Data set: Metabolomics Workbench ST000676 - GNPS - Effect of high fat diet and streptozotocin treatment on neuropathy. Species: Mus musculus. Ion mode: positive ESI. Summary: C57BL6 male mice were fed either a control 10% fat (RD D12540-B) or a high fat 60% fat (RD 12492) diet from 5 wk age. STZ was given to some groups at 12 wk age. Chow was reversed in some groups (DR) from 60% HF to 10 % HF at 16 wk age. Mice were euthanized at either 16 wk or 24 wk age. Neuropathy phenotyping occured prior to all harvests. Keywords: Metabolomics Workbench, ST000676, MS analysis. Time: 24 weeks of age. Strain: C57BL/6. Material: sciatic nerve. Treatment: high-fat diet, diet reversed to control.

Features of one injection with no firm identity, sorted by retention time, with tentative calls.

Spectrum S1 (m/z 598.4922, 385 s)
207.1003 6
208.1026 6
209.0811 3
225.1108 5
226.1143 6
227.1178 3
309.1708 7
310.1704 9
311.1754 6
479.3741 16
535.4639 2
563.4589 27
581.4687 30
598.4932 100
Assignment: Neutral losses: NH3 to 581.4687, H2O + NH3 to 563.4589. No formula scored well. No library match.

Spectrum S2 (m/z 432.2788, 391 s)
88.1116 5
89.0605 3 C4H9O2+
119.0858 21 C9H11+
133.0840 6 C6H13O3+
135.0804 10 C9H11O+
154.1193 8
177.1125 2
281.1387 5
301.1439 4
397.3145 3
415.2151 55
415.2516 35 C18H39O10+ (loss of NH3)
415.3267 5
432.2784 100 C18H42NO10+ precursor
Assignment: Tentative composition C18H42NO10+. This spectrum alone may not be enough to confirm it. Confidence 0.75.
Structure candidates for C18H38O10 [M+NH4]+, most likely first: Nonaethylene glycol, OCCOCCOCCOCCOCCOCCOCCOCCOCCO 0.54; something else 0.46

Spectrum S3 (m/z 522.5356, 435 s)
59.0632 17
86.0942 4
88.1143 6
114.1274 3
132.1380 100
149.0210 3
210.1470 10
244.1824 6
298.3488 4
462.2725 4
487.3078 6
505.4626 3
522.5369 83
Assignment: By mass alone: 132.1380 C7H18NO+. Ranked ion formulas (unconfirmed): C33H68N3O+ 0.09. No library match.

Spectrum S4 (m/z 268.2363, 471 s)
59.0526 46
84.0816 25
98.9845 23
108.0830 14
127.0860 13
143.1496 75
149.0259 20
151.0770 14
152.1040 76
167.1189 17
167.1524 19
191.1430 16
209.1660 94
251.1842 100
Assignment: By mass alone: 84.0816 C5H10N+. Often a marker: 84.0816 (lysine or pipecolate immonium); isomers are possible. No formula scored well. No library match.

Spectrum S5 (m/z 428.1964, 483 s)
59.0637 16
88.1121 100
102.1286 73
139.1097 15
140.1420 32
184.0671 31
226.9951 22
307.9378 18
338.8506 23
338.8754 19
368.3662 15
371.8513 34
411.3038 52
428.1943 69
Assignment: By mass alone: 140.1420 C9H18N+, 102.1286 C6H16N+, 88.1121 C5H14N+. No formula scored well. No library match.

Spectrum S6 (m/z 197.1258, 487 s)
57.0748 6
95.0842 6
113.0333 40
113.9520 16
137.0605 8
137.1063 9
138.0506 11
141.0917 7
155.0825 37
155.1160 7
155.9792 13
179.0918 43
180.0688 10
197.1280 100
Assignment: Neutral losses: C2H2O to 155.1160, C3H9N to 138.0506. No formula scored well. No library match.

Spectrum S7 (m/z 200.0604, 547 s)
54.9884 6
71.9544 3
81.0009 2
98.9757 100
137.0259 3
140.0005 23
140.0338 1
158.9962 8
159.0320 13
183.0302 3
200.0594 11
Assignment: Reads as calcium adduct ion (CaC7H14NO3+). Confidence 0.58.

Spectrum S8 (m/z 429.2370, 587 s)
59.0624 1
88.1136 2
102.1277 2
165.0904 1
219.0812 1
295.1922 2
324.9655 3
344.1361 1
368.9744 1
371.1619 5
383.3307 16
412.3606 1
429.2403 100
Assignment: By mass alone: 102.1277 C6H16N+, 88.1136 C5H14N+. No formula scored well. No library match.

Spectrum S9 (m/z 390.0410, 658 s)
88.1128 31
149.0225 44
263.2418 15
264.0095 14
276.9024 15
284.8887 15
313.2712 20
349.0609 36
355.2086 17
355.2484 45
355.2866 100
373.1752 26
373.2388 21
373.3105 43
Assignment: By mass alone: 88.1128 C5H14N+. No formula scored well. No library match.

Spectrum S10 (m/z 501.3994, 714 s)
59.0626 1
88.1133 13 C5H14N+
102.1283 9 C6H16N+
111.0928 4 C6H11N2+
219.0874 1
223.0988 1
223.1124 2
301.1376 6
358.1390 1
396.9743 1
413.2646 4
441.0168 2
466.2878 1
501.4026 100 C29H54N2NaO3+ precursor
Assignment: Tentative composition C29H54N2NaO3+. This ion alone may not settle the call. Confidence 0.56.
